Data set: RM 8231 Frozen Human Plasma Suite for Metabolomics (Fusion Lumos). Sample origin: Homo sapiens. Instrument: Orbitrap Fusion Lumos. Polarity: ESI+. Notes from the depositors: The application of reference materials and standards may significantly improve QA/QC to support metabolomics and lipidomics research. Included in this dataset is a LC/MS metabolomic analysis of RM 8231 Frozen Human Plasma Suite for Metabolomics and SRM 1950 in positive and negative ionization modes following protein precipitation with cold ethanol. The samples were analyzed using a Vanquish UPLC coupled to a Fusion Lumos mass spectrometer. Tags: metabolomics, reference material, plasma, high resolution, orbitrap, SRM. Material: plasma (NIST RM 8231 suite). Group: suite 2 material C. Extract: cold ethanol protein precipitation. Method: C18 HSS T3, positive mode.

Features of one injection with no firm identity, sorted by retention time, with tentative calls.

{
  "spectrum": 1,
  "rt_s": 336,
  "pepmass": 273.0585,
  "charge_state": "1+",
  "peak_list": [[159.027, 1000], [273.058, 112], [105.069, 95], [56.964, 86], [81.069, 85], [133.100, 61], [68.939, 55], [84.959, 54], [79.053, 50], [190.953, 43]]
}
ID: Fragments with one fitting formula: 105.069 C8H9+, 81.069 C6H9+, 79.053 C6H7+.

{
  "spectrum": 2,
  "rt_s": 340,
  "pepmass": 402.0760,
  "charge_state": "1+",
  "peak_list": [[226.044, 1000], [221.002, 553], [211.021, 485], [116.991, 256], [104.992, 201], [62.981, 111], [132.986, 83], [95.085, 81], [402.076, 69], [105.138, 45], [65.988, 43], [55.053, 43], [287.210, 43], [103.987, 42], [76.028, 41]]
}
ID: Losses from the precursor: C6H8O6 to 226.044. Fragments with one fitting formula: 95.085 C7H11+.

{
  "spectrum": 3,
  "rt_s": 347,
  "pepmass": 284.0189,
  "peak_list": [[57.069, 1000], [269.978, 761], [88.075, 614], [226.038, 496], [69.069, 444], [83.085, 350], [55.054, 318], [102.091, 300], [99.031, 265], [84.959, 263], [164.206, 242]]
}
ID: Fragments with one fitting formula: 83.085 C6H11+, 69.069 C5H9+, 57.069 C4H9+, 55.054 C4H7+.

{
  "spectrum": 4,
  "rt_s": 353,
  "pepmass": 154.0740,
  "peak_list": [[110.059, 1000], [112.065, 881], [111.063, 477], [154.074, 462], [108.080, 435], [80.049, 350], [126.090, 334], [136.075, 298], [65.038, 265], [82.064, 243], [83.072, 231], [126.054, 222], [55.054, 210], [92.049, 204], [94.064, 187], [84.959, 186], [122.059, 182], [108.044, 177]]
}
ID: Fragments with one fitting formula: 126.054 C6H8NO2+, 122.059 C7H8NO+, 110.059 C6H8NO+, 108.080 C7H10N+, 108.044 C6H6NO+, 94.064 C6H8N+, 92.049 C6H6N+, 82.064 C5H8N+, 80.049 C5H6N+.

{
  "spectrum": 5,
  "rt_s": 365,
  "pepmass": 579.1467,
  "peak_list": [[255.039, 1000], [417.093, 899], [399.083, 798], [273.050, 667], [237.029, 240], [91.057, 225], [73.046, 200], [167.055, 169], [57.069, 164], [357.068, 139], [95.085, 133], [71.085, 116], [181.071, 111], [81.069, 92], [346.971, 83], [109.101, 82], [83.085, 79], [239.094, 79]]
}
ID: Losses from the precursor: C6H10O5 to 417.093, C6H12O6 to 399.083. Fragments with one fitting formula: 167.055 C6H7N4O2+, 95.085 C7H11+, 83.085 C6H11+, 81.069 C6H9+, 71.085 C5H11+, 57.069 C4H9+.

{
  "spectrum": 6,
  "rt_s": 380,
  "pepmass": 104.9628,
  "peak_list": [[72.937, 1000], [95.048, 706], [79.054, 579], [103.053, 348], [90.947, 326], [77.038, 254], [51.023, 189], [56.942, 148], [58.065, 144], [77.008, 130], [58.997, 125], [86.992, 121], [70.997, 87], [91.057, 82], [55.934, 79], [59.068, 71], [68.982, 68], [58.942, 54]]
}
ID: Losses from the precursor: CH4O to 72.937.

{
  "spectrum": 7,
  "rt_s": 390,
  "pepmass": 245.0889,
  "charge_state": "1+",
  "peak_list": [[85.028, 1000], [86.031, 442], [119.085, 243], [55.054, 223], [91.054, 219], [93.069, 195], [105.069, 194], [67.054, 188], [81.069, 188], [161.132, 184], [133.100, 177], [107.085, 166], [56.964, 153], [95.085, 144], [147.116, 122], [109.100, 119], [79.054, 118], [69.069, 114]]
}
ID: Tentative composition C11H14N2NaO3+. This ion alone may not settle the call. Estimated probability 0.76.
Peak formulas, by exact mass: 55.054 C4H7+ | 67.054 C5H7+ | 69.069 C5H9+ | 79.054 C6H7+ | 81.069 C6H9+ | 85.028 C4H5O2+ | 91.054 C7H7+ | 93.069 C7H9+ | 95.085 C7H11+ | 105.069 C8H9+ | 107.085 C8H11+ | 109.100 C8H13+ | 119.085 C9H11+ | 133.100 C10H13+

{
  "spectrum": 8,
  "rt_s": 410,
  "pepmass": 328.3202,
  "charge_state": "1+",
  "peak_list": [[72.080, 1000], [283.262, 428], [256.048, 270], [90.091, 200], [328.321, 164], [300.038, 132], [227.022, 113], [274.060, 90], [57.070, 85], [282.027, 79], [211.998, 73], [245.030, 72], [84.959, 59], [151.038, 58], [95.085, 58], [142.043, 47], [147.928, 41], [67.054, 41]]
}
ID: Ion C20H42NO2+, likely [M+H]+ of C20H41NO2; structure open. Likely class: Fatty Acyls. A better scan would help confirm this. Estimated probability 0.91.
Peak formulas, by exact mass: 57.070 C4H9+ | 67.054 C5H7+ | 72.080 C4H10N+ | 90.091 C4H12NO+ | 95.085 C7H11+ | 328.321 C20H42NO2+ precursor
Possible structures for C20H41NO2 [M+H]+ (probability): 2-(dimethylamino)ethyl hexadecanoate, CCCCCCCCCCCCCCCC(=O)OCCN(C)C 15% | 1-(dimethylamino)ethyl hexadecanoate, CCCCCCCCCCCCCCCC(=O)OC(C)N(C)C 8% | other 77%

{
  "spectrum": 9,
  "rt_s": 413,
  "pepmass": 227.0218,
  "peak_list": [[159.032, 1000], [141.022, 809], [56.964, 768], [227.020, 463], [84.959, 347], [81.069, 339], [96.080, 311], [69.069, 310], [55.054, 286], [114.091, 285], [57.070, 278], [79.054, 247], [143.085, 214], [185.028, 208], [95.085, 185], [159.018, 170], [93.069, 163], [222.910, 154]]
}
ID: Losses from the precursor: C3H2O3 to 141.022. Fragments with one fitting formula: 79.054 C6H7+, 69.069 C5H9+, 57.070 C4H9+, 55.054 C4H7+.

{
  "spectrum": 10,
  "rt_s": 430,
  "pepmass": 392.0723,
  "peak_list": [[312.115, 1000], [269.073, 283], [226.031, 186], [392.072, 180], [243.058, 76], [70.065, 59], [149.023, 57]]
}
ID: Ion C17H18N3O4S2+, likely [M+H]+ of C17H17N3O4S2; structure open.

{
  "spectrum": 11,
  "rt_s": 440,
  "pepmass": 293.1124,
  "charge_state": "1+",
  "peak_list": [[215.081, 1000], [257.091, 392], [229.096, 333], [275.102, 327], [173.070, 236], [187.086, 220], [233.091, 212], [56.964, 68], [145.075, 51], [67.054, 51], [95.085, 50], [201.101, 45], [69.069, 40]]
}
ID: Ion C14H17N2O5+, likely [M+H]+ of C14H16N2O5; structure open. Estimated probability 0.84.
Peak formulas, by exact mass: 67.054 C5H7+ | 69.069 C5H9+ | 95.085 C7H11+ | 145.075 C9H9N2+ | 173.070 C10H9N2O+ | 187.086 C11H11N2O+ | 201.101 C12H13N2O+ loss of C2H4O4 | 215.081 C12H11N2O2+ loss of C2H6O3 | 229.096 C13H13N2O2+ loss of CH2O2 + H2O

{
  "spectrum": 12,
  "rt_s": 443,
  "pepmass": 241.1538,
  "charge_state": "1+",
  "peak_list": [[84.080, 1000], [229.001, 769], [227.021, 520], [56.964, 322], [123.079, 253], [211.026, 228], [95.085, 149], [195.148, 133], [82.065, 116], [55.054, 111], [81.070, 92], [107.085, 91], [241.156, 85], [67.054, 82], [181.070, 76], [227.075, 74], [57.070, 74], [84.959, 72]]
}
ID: The ion is C12H21N2O3+.

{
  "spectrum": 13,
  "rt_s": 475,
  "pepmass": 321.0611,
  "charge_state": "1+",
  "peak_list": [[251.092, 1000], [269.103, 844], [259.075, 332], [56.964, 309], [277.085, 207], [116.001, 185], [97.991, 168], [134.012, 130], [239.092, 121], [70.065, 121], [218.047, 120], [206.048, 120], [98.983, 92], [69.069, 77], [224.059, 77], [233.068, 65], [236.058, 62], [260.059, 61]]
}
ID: Fragments with one fitting formula: 70.065 C4H8N+, 69.069 C5H9+.

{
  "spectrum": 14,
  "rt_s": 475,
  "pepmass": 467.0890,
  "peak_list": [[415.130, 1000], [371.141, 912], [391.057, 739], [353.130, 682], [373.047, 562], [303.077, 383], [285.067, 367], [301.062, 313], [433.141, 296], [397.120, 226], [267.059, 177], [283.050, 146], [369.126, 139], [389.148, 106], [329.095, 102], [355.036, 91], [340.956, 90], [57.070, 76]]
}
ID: Fragments with one fitting formula: 57.070 C4H9+.

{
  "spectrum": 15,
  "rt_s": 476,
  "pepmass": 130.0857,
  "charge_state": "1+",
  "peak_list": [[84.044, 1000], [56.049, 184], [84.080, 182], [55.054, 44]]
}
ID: Ion C6H12NO2+, likely [M+H]+ of C6H11NO2; structure open. Estimated probability 0.85.
Peak formulas, by exact mass: 55.054 C4H7+ loss of C2H5NO2 | 56.049 C3H6N+ loss of C3H6O2 | 84.044 C4H6NO+ loss of C2H6O | 84.080 C5H10N+ loss of CH2O2
Possible structures for C6H11NO2 [M+H]+ (probability): Pipecolic acid, O=C(O)C1CCCCN1 11% | other 89%

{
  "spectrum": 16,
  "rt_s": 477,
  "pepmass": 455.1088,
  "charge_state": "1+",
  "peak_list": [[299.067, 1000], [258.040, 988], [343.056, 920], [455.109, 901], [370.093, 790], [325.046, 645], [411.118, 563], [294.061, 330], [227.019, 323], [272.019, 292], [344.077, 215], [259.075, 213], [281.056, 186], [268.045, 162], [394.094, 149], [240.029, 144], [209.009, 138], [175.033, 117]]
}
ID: Losses from the precursor: CO2 to 411.118.

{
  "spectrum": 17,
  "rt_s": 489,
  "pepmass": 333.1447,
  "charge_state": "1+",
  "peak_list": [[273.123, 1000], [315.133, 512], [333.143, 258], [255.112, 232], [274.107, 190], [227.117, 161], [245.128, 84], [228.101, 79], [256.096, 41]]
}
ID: The ion is C17H21N2O5+.

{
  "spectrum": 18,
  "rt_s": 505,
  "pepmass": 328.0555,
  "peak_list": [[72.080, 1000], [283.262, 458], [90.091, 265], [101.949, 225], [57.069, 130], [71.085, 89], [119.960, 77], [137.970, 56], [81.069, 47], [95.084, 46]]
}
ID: Fragments with one fitting formula: 90.091 C4H12NO+, 72.080 C4H10N+, 71.085 C5H11+, 57.069 C4H9+.

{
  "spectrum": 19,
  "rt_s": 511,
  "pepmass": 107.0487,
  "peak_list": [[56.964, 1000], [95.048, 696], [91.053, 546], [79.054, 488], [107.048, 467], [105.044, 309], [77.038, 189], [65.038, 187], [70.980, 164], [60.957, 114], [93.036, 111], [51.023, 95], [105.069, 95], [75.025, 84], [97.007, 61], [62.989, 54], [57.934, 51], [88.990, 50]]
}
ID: The ion is C7H7O+.

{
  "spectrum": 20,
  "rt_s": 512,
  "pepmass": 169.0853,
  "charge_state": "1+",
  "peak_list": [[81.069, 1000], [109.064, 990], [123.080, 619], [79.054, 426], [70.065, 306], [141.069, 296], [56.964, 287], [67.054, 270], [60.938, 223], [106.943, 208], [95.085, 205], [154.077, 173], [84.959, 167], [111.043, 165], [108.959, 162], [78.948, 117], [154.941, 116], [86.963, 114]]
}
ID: Losses from the precursor: CH2O2 to 123.080, C2H4O2 to 109.064, C2H2O3 to 95.085. Fragments with one fitting formula: 123.080 C8H11O+, 111.043 C6H7O2+, 109.064 C7H9O+, 95.085 C7H11+, 81.069 C6H9+, 79.054 C6H7+, 67.054 C5H7+.

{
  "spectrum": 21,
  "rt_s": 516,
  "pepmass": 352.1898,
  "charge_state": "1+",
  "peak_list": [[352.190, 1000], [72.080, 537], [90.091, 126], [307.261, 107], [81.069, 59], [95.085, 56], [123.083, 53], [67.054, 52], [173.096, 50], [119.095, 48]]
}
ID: Formula candidates: C22H26NO3+ (64% of fragment height). The first would be C22H25NO3 as [M+H]+. If C22H26NO3+: main product ions: 173.096 C12H13O+, 95.085 C7H11+, 90.091 C4H12NO+, 81.069 C6H9+, 72.080 C4H10N+, 67.054 C5H7+.

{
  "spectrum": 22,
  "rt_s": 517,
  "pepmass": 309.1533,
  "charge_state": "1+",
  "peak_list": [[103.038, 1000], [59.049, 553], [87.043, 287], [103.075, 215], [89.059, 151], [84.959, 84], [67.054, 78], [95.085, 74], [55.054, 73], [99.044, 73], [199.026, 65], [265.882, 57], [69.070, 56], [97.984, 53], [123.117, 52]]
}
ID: Tentative composition C13H25O8+. Estimated probability 0.79.
Peak formulas, by exact mass: 55.054 C4H7+ | 59.049 C3H7O+ | 67.054 C5H7+ | 69.070 C5H9+ | 87.043 C4H7O2+ | 89.059 C4H9O2+ | 95.085 C7H11+ | 99.044 C5H7O2+ | 103.038 C4H7O3+ | 103.075 C5H11O2+ | 123.117 C9H15+

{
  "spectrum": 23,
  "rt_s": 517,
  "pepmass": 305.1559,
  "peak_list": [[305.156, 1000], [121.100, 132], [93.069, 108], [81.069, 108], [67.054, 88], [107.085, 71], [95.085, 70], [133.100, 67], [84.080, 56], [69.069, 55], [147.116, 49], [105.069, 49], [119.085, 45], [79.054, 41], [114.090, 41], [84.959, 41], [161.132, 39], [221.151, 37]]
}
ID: Fragments with one fitting formula: 147.116 C11H15+, 133.100 C10H13+, 121.100 C9H13+, 119.085 C9H11+, 114.090 C6H12NO+, 107.085 C8H11+, 105.069 C8H9+, 95.085 C7H11+, 93.069 C7H9+, 84.080 C5H10N+, 81.069 C6H9+, 79.054 C6H7+, 69.069 C5H9+, 67.054 C5H7+. Often a marker: 84.080 (lysine or pipecolate immonium); isomers are possible.

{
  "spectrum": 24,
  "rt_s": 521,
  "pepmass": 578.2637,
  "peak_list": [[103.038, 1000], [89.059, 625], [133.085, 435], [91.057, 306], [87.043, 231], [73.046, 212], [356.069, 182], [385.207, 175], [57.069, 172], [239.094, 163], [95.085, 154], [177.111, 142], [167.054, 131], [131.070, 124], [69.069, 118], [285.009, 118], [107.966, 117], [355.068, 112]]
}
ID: Fragments with one fitting formula: 133.085 C6H13O3+, 131.070 C6H11O3+, 103.038 C4H7O3+, 95.085 C7H11+, 89.059 C4H9O2+, 87.043 C4H7O2+, 69.069 C5H9+, 57.069 C4H9+. Often a marker: 133.085 (polyethylene glycol unit), 89.059 (polyethylene glycol unit); isomers are possible.

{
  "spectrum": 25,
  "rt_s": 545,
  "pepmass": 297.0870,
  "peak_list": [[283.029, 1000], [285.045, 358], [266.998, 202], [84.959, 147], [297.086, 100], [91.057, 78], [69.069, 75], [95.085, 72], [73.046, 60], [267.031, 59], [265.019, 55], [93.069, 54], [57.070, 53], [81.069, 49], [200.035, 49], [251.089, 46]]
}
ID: Fragments with one fitting formula: 95.085 C7H11+, 93.069 C7H9+, 69.069 C5H9+, 57.070 C4H9+.
